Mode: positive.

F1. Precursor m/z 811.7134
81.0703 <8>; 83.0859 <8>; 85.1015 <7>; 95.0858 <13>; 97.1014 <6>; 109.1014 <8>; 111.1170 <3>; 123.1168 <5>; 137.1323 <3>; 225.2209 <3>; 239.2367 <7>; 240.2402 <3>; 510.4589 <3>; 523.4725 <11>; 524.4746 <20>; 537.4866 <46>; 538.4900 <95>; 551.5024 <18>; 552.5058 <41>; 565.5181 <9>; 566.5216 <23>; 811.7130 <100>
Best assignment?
Composition C51H96NaO5+; not identified further. This ion alone may not settle the call. The spectrum may be mixed. tR 17.4 min. CE 25.

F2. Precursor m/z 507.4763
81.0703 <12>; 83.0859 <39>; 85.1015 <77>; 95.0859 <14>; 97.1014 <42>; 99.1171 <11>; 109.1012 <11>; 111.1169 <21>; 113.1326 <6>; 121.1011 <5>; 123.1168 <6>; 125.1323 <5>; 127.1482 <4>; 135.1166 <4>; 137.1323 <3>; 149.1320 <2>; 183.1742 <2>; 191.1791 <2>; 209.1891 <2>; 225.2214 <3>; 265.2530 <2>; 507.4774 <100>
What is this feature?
Tentative composition C33H63O3+. tR 17.4 min. CE 25.

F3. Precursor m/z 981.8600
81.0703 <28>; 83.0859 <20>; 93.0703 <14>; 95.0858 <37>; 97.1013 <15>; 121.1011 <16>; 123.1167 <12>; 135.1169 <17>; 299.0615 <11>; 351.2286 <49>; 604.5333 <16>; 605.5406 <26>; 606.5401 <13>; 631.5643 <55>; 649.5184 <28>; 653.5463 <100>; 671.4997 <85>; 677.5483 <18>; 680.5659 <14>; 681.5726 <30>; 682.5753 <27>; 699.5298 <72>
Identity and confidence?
Tentative composition C62H113N2O6+. This ion alone may not settle the call. tR 17.4 min. CE 25.

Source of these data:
Organism or sample type: Homo sapiens
Mass spectrometer: ABI Sciex 6600 TripleTOF
Study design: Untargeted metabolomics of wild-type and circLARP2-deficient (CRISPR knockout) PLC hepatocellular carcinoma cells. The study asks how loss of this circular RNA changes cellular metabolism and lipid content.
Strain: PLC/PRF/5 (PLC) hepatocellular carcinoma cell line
Genotype: circLARP2 knockout
Material: Cultured cells
Run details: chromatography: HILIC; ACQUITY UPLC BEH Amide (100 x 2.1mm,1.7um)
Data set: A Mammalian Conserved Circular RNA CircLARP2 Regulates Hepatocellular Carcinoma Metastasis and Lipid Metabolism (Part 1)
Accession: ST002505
